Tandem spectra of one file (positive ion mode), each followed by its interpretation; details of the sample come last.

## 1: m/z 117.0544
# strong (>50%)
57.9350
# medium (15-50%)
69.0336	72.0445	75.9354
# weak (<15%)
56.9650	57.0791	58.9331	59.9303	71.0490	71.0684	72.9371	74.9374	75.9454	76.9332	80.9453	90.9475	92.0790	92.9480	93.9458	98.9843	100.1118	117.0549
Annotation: C5H9O3+; most likely C5H8O3 as [M+H]+. No structure assigned. Much of the strong signal is not assigned to this ion. RT 7.6 min.

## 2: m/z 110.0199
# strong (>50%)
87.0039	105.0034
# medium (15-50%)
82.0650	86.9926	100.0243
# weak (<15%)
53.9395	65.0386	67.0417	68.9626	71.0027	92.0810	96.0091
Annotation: Likely magnesium adduct ion: MgC2H4N3O+. A better scan would help confirm this. RT 7.6 min.

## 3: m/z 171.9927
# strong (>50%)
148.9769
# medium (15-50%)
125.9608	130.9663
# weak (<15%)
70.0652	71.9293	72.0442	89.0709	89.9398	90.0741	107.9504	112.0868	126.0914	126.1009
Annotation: Reads as inorganic or metal-containing ion. RT 7.7 min.

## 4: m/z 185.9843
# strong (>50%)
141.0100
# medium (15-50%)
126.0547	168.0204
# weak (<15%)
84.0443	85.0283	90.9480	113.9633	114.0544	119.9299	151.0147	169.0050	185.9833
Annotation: No annotation. RT 7.7 min.

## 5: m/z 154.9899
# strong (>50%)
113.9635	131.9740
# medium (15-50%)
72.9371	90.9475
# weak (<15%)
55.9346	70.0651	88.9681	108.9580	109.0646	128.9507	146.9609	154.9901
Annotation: Reads as inorganic or metal-containing ion. RT 7.7 min.

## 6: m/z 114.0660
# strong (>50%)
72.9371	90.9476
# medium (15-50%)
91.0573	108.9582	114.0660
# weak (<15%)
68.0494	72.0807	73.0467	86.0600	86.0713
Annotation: Tentative composition C4H8N3O+. The call may need more than this one scan. Much of the strong signal is not assigned to this ion. RT 7.7 min.

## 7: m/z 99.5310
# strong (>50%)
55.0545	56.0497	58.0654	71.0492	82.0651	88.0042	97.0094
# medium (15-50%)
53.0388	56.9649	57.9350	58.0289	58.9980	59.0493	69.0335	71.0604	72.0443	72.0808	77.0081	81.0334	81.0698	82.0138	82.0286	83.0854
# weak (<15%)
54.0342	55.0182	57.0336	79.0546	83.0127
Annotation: Unassigned. RT 7.7 min.

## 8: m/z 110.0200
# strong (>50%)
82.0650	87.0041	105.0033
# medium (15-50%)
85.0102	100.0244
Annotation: Likely magnesium adduct ion: MgC2H4N3O+. A better scan would help confirm this. RT 7.8 min.

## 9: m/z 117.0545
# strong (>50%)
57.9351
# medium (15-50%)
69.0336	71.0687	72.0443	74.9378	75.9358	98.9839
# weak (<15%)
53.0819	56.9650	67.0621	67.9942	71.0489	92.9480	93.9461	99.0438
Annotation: C5H9O3+; most likely C5H8O3 as [M+H]+. No structure assigned. Much of the strong signal is not assigned to this ion. RT 7.8 min.

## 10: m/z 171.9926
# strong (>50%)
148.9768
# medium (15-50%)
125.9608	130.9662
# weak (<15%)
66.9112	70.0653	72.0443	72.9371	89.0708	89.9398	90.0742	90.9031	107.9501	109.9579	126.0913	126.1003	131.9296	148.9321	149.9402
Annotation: Reads as inorganic or metal-containing ion. RT 7.8 min.

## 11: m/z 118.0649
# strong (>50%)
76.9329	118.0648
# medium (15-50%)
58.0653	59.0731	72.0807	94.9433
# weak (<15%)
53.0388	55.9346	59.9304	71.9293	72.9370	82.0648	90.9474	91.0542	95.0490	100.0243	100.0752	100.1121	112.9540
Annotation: The ion is C8H8N+. RT 7.8 min.

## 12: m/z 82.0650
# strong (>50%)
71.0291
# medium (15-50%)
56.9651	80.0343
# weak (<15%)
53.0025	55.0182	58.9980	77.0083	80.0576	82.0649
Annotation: The ion is C5H8N+. Another ion of the same compound would help confirm this. Much of the strong signal is not assigned to this ion. RT 7.8 min.

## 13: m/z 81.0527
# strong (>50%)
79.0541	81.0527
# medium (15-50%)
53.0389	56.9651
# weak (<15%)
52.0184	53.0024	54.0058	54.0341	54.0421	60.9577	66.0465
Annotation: Not annotated. RT 7.8 min.

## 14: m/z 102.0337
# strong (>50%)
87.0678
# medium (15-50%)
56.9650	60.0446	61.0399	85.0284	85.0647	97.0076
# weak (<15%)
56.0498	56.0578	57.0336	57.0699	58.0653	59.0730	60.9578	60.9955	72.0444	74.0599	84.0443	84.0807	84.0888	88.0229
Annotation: No annotation. RT 7.8 min.

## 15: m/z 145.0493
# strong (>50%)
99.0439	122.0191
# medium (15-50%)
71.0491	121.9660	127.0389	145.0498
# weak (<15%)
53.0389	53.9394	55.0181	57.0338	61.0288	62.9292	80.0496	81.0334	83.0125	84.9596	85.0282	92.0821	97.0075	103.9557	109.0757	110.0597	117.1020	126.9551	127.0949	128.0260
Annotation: The ion is C6H9O4+. A better scan would help confirm this. RT 7.8 min.
Peak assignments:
  145.0498: precursor
  127.0389: C6H7O3+ loss of H2O
  99.0439: C5H7O2+ loss of CH2O2
  85.0282: C4H5O2+ loss of C2H4O2
  81.0334: C5H5O+ loss of CH2O2 + H2O
  71.0491: C4H7O+ loss of C2H2O3

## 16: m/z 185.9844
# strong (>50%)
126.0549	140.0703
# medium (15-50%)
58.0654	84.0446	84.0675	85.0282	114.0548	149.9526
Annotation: No annotation. RT 7.8 min.

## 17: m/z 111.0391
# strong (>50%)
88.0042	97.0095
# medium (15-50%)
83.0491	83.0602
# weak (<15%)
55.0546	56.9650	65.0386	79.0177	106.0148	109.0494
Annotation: Unassigned. RT 7.8 min.

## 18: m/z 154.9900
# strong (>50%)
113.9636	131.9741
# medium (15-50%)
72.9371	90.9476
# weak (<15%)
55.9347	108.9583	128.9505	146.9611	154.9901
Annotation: Reads as inorganic or metal-containing ion. RT 7.8 min.

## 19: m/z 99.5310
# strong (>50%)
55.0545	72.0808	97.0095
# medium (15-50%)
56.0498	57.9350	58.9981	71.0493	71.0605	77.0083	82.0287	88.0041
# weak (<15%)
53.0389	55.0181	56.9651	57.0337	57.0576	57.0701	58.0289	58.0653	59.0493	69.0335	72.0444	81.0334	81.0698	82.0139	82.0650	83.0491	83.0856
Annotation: No annotation. RT 7.8 min.

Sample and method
Organism: Homo sapiens
Method: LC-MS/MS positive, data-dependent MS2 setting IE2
Material: serum
Data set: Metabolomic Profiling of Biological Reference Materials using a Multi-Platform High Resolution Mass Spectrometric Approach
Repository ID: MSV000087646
